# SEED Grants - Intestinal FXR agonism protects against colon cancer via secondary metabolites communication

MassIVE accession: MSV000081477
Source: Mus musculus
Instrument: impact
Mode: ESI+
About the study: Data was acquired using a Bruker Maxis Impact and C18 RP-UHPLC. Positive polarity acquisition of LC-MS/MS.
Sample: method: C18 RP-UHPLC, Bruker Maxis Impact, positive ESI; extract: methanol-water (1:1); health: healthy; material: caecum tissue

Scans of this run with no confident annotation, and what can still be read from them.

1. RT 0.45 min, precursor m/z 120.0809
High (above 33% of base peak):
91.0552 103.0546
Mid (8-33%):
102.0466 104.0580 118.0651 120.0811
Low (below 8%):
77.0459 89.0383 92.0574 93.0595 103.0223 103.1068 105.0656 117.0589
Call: Ion formula C8H10N+; adduct and structure open. A better scan would help confirm this.
Peak formulas, by exact mass: 102.0466 = C8H6+•; 103.0546 = C8H7+ (NH3 lost); 120.0811 = precursor

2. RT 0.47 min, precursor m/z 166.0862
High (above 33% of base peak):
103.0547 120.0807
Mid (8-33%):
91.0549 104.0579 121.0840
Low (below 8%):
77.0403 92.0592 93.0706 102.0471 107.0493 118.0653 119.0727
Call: [M+H]+ of C9H11NO2; best candidate, uncertain: Phenylalanine, NC(Cc1ccccc1)C(=O)O.
Chance of each structure for C9H11NO2 [M+H]+: 0.67 Phenylalanine, NC(Cc1ccccc1)C(=O)O; 0.33 other
Peak formulas, by exact mass: 91.0549 = C7H7+ (C2H5NO2 lost); 93.0706 = C7H9+ (C2H3NO2 lost); 103.0547 = C8H7+ (CH5NO2 lost); 120.0807 = C8H10N+ (CH2O2 lost)

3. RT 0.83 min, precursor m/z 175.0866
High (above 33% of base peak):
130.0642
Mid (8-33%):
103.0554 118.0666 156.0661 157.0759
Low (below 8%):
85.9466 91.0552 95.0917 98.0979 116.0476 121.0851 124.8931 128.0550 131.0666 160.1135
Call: Ion C10H11N2O+, likely [M+H]+ of C10H10N2O; structure open. A better scan would help confirm this.
Chance of each structure for C10H10N2O [M+H]+: 0.31 2-amino-1-(1H-indol-3-yl)ethanone, NCC(=O)c1c[nH]c2ccccc12; 0.69 other
Peak formulas, by exact mass: 130.0642 = C9H8N+ (CH3NO lost); 157.0759 = C10H9N2+ (H2O lost)

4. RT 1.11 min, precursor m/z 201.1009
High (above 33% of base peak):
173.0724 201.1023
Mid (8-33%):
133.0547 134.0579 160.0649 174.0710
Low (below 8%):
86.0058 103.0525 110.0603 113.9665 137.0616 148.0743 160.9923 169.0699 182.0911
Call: Ion formula C12H13N2O+; adduct and structure open. A better scan would help confirm this.

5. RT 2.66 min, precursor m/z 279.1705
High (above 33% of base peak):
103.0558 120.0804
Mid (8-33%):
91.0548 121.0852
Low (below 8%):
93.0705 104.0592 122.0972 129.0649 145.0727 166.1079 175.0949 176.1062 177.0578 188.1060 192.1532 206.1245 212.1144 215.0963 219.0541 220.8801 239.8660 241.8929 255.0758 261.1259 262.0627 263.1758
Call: Tentatively 2-[[(2S)-2-amino-3-phenylpropanoyl]amino]hexanoic acid, CCCCC(NC(=O)C(N)Cc1ccccc1)C(=O)O or a related isomer (C15H22N2O3, [M+H]+).
Peak formulas, by exact mass: 91.0548 = C7H7+; 93.0705 = C7H9+; 120.0804 = C8H10N+; 122.0972 = C8H12N+; 176.1062 = C11H14NO+; 188.1060 = C12H14NO+ (C3H9NO2 lost)

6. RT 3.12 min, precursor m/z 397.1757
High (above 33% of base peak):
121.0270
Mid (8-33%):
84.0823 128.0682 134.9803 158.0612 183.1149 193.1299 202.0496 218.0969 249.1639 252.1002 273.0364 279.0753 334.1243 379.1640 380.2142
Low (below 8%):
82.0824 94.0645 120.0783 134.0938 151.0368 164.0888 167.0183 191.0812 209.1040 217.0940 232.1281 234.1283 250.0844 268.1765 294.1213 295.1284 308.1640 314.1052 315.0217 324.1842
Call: Best ion formula, uncertain: C22H25N2O5+. A better scan would help confirm this.

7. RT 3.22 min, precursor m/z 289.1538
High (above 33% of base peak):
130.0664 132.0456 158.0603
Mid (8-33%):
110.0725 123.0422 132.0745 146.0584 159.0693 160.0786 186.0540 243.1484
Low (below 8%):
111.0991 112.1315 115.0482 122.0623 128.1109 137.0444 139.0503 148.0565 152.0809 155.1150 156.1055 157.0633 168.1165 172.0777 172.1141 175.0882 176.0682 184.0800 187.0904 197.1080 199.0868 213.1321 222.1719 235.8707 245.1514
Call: Ion C16H21N2O3+, likely [M+H]+ of C16H20N2O3; structure open.
Peak formulas, by exact mass: 139.0503 = C6H7N2O2+; 158.0603 = C10H8NO+; 186.0540 = C11H8NO2+; 199.0868 = C12H11N2O+ (C4H10O2 lost); 243.1484 = C15H19N2O+ (CH2O2 lost)

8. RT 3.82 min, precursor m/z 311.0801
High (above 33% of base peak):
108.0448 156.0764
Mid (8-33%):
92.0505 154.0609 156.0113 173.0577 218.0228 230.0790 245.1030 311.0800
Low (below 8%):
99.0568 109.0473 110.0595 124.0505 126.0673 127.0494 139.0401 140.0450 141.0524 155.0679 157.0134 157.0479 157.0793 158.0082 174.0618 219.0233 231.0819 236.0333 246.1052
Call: Likely Sulfadimethoxine, COc1cc(NS(=O)(=O)c2ccc(N)cc2)nc(OC)n1 (C12H14N4O4S, [M+H]+).
Chance of each structure for C12H14N4O4S [M+H]+: 0.79 Sulfadimethoxine, COc1cc(NS(=O)(=O)c2ccc(N)cc2)nc(OC)n1; 0.09 sulphamoprine, COc1cc(OC)nc(NS(=O)(=O)c2ccc(N)cc2)n1; 0.05 Sulfadoxine, COc1ncnc(NS(=O)(=O)c2ccc(N)cc2)c1OC; 0.07 other
Peak formulas, by exact mass: 108.0448 = C6H6NO+; 127.0494 = C5H7N2O2+; 154.0609 = C6H8N3O2+ (piece *Nc1cc(OC)nc(OC)n1); 156.0113 = C6H6NO2S+ (piece *S(=O)(=O)c1ccc(N)cc1); 156.0764 = C6H10N3O2+ (piece *Nc1cc(OC)nc(OC)n1); 173.0577 = C9H7N3O+•; 218.0228 = C6H8N3O4S+ (piece *S(=O)(=O)Nc1cc(OC)nc(OC)n1); 245.1030 = C12H13N4O2+ (H2O2S lost); 311.0800 = precursor

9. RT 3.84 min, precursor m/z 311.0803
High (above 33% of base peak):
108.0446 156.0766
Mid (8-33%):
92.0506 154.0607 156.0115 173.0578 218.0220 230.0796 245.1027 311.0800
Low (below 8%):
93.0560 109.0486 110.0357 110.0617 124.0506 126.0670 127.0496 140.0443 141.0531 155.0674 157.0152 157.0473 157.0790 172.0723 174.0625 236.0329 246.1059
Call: Likely Sulfadimethoxine, COc1cc(NS(=O)(=O)c2ccc(N)cc2)nc(OC)n1 (C12H14N4O4S, [M+H]+).
Chance of each structure for C12H14N4O4S [M+H]+: 0.78 Sulfadimethoxine, COc1cc(NS(=O)(=O)c2ccc(N)cc2)nc(OC)n1; 0.09 sulphamoprine, COc1cc(OC)nc(NS(=O)(=O)c2ccc(N)cc2)n1; 0.05 Sulfadoxine, COc1ncnc(NS(=O)(=O)c2ccc(N)cc2)c1OC; 0.08 other
Peak formulas, by exact mass: 108.0446 = C6H6NO+; 127.0496 = C5H7N2O2+; 154.0607 = C6H8N3O2+ (piece *Nc1cc(OC)nc(OC)n1); 156.0115 = C6H6NO2S+ (piece *S(=O)(=O)c1ccc(N)cc1); 156.0766 = C6H10N3O2+ (piece *Nc1cc(OC)nc(OC)n1); 173.0578 = C9H7N3O+•; 218.0220 = C6H8N3O4S+ (piece *S(=O)(=O)Nc1cc(OC)nc(OC)n1); 245.1027 = C12H13N4O2+ (H2O2S lost); 311.0800 = precursor

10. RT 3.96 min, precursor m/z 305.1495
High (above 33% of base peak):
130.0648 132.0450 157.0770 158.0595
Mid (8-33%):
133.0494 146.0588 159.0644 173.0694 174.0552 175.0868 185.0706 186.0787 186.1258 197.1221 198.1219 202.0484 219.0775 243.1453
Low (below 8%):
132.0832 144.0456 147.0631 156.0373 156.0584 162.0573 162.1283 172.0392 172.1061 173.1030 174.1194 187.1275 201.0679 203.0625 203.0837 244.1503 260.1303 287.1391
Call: Best ion formula, uncertain: C16H21N2O4+. This ion alone may not settle the call.
Peak formulas, by exact mass: 130.0648 = C9H8N+; 132.0450 = C8H6NO+; 146.0588 = C9H8NO+; 158.0595 = C10H8NO+; 162.1283 = C11H16N+; 172.0392 = C10H6NO2+; 174.0552 = C10H8NO2+; 175.0868 = C10H11N2O+; 185.0706 = C11H9N2O+; 186.0787 = C11H10N2O+•; 287.1391 = C16H19N2O3+ (H2O lost)

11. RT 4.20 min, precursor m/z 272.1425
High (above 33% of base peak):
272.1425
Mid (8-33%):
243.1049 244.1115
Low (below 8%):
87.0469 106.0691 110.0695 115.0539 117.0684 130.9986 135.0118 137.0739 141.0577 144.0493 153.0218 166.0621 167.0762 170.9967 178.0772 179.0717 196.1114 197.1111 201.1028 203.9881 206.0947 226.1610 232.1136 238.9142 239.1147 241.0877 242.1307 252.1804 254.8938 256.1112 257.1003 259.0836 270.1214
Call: Best ion formula, uncertain: C20H18N+.

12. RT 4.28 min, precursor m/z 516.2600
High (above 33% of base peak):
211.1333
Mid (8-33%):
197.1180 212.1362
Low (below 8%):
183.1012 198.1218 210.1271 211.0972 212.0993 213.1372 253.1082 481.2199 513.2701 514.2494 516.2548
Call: Best ion formula, uncertain: C28H38NO8+. A better scan would help confirm this.
Peak formulas, by exact mass: 211.1333 = C12H19O3+

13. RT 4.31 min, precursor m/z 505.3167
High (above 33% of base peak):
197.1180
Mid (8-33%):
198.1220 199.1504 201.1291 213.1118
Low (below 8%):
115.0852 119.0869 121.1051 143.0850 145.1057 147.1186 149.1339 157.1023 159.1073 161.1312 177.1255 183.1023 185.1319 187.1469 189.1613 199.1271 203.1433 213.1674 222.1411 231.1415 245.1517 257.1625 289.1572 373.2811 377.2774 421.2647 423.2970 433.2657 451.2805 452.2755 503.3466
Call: Best ion formula, uncertain: C29H45O7+. A better scan would help confirm this.

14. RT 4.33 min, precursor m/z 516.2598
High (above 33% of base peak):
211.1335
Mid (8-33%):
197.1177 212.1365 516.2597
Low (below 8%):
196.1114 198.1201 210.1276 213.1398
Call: Best ion formula, uncertain: C28H38NO8+. A better scan would help confirm this.
Peak formulas, by exact mass: 197.1177 = C11H17O3+; 210.1276 = C15H16N+; 211.1335 = C12H19O3+; 516.2597 = precursor

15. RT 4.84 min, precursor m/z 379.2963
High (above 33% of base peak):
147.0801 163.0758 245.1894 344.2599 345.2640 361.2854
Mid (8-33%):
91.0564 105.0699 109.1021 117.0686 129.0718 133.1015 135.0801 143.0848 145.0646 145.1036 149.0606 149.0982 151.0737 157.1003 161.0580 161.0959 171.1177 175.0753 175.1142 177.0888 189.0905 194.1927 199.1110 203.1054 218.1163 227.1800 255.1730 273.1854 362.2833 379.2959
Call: Best ion formula, uncertain: C22H39N2O3+.

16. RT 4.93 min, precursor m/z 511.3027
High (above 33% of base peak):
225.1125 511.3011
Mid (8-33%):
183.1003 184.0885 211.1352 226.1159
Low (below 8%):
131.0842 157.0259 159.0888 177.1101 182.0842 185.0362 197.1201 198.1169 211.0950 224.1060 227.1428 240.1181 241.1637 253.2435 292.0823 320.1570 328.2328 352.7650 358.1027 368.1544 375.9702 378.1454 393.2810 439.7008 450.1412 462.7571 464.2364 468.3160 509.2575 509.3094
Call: Best ion formula, uncertain: C29H44NaO6+.
Peak formulas, by exact mass: 183.1003 = C10H15O3+; 184.0885 = C13H12O+•; 225.1125 = C12H17O4+; 227.1428 = C16H19O+; 511.3011 = precursor
